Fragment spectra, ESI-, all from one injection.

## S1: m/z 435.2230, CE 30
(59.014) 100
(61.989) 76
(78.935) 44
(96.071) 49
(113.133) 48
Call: Best ion formula, uncertain: C20H35O10-. A better scan would help confirm this. The spectrum may be mixed. Retention 2.1 min.

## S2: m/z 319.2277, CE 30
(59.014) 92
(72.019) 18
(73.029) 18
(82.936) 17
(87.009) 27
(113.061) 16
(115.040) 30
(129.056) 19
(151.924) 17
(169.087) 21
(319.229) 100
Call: A weak lead: FA 20:4;O, C20H32O3, [M-H]-. Retention 2.1 min.
Peak formulas, by exact mass: 59.014: C2H3O2- | 73.029: C3H5O2- | 87.009: C3H3O3- | 113.061: C6H9O2- | 115.040: C5H7O3- | 129.056: C6H9O3- | 169.087: C9H13O3- | 319.229: C20H31O3- (precursor)

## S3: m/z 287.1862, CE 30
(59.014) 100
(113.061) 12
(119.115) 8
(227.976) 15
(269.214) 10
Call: The ion is C15H27O5-. A better scan would help confirm this. The spectrum may be mixed. Retention 2.1 min.
Peak formulas, by exact mass: 59.014: C2H3O2- | 113.061: C6H9O2-

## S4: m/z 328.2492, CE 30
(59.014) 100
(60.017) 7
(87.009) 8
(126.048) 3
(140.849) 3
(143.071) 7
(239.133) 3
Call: The ion is C18H34NO4-. A better scan would help confirm this. Retention 2.1 min.
Peak formulas, by exact mass: 59.014: C2H3O2- | 87.009: C3H3O3- | 143.071: C7H11O3-

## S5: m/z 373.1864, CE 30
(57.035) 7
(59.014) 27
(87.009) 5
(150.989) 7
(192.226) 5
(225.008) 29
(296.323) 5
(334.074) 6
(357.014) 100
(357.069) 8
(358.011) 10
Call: The ion is C18H29O8-. A better scan would help confirm this. Some main peaks are unassigned, so the spectrum may be mixed. The spectrum may be mixed. Retention 2.1 min.

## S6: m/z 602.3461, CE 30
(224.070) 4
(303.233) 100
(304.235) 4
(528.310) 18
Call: Likely the lipid LPC 20:4 (C28H50NO7P, [M+CH3COO]-). Retention 2.1 min.
Peak formulas, by exact mass: 303.233: C20H31O2- | 528.310: C27H47NO7P- (C3H6O2 lost)

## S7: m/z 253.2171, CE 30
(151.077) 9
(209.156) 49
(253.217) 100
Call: The ion is C16H29O2-. A better scan would help confirm this. The spectrum may be mixed. Retention 2.1 min.

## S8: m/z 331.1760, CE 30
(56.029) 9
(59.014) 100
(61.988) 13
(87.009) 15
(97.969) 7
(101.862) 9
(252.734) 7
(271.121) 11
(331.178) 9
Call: The ion is C16H27O7-. A better scan would help confirm this. The spectrum may be mixed. Retention 2.1 min.
Peak formulas, by exact mass: 59.014: C2H3O2- | 87.009: C3H3O3- | 331.178: C16H27O7- (precursor)

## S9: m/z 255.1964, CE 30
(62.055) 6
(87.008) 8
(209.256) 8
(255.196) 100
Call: Best ion formula, uncertain: C15H27O3-. The spectrum may be mixed. Retention 2.1 min.

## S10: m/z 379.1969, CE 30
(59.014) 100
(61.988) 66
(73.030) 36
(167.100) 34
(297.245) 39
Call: Best ion formula, uncertain: C17H31O9-. Some main peaks are unassigned, so the spectrum may be mixed. Retention 2.1 min.

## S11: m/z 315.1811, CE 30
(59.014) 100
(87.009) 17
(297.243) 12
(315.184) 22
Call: Best ion formula, uncertain: C16H27O6-. The spectrum may be mixed. Retention 2.1 min.
Peak formulas, by exact mass: 59.014: C2H3O2- | 87.009: C3H3O3- | 315.184: C16H27O6- (precursor)

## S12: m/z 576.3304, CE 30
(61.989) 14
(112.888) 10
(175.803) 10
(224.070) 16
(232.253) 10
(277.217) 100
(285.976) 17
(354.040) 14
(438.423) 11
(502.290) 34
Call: Best ion formula, uncertain: C28H51NO9P-. Likely class: Glycerophospholipids. A better scan would help confirm this. Retention 2.1 min.
Peak formulas, by exact mass: 224.070: C7H15NO5P- | 277.217: C18H29O2-

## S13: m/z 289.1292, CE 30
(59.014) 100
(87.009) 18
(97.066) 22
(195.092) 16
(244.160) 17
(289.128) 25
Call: Best ion formula, uncertain: C13H21O7-. Retention 2.1 min.
Peak formulas, by exact mass: 59.014: C2H3O2- | 87.009: C3H3O3- | 97.066: C6H9O- | 289.128: C13H21O7- (precursor)

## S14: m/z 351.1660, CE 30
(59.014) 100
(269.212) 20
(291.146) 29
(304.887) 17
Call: Best ion formula, uncertain: C15H27O9-. A better scan would help confirm this. Retention 2.1 min.
Peak formulas, by exact mass: 59.014: C2H3O2- | 291.146: C13H23O7- (C2H4O2 lost)

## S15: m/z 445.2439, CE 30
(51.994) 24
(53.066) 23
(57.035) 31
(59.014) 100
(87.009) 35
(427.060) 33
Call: Best ion formula, uncertain: C22H37O9-. A better scan would help confirm this. The spectrum may be mixed. Retention 2.1 min.
Peak formulas, by exact mass: 57.035: C3H5O- | 59.014: C2H3O2- | 87.009: C3H3O3-

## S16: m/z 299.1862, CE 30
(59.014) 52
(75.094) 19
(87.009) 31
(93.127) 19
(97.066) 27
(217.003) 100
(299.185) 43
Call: Best ion formula, uncertain: C16H27O5-. A better scan would help confirm this. The spectrum may be mixed. Retention 2.1 min.

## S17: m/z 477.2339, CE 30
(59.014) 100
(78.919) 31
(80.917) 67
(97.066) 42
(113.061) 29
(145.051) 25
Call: Best ion formula, uncertain: C22H37O11-. A better scan would help confirm this. The spectrum may be mixed. Retention 2.1 min.
Peak formulas, by exact mass: 59.014: C2H3O2- | 97.066: C6H9O- | 113.061: C6H9O2- | 145.051: C6H9O4-

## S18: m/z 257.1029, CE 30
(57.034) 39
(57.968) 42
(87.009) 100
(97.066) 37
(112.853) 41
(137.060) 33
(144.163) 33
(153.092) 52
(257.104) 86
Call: Best ion formula, uncertain: C12H17O6-. The spectrum may be mixed. Retention 2.1 min.
Peak formulas, by exact mass: 57.034: C3H5O- | 87.009: C3H3O3- | 97.066: C6H9O- | 137.060: C8H9O2- | 153.092: C9H13O2- | 257.104: C12H17O6- (precursor)

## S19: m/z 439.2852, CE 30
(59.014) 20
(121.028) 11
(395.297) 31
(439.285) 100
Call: Best ion formula, uncertain: C28H39O4-. The spectrum may be mixed. Retention 2.1 min.

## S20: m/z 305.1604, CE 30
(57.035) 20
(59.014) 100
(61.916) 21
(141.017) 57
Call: Best ion formula, uncertain: C14H25O7-. The spectrum may be mixed. Retention 2.1 min.
Peak formulas, by exact mass: 57.035: C3H5O- | 59.014: C2H3O2-

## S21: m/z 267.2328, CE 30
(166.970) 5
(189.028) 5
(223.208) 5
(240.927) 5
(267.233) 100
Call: Best ion formula, uncertain: C17H31O2-. Retention 2.1 min.

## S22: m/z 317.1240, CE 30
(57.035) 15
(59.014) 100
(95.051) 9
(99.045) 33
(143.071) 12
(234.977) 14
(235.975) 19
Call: The ion is C14H21O8-. A better scan would help confirm this. The spectrum may be mixed. Retention 2.1 min.
Peak formulas, by exact mass: 57.035: C3H5O- | 59.014: C2H3O2- | 95.051: C6H7O- | 99.045: C5H7O2- | 143.071: C7H11O3-

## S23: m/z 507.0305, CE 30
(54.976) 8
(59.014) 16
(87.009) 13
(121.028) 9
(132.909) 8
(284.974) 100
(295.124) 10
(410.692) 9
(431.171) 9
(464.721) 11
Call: No annotation. The spectrum may be mixed. Retention 2.1 min.

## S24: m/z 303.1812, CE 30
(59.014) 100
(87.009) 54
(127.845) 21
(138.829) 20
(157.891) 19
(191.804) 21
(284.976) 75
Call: The ion is C15H27O6-. A better scan would help confirm this. The spectrum may be mixed. Retention 2.1 min.

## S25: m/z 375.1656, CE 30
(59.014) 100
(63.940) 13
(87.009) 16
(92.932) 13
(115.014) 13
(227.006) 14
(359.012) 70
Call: Best ion formula, uncertain: C17H27O9-. A better scan would help confirm this. Some main peaks are unassigned, so the spectrum may be mixed. The spectrum may be mixed. Retention 2.1 min.

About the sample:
Source: Caenorhabditis elegans
Instrument: Thermo Orbitrap ID-X Tribrid
Medium: NGM plates with OP50, 51 mM NaCl
Material: whole worms (day 1 adults)
Genotype: wild type
Time: day 1 adult
Method: negative mode lipidomics, C18
Run details: sample source: C.Elegans tissue
Dataset: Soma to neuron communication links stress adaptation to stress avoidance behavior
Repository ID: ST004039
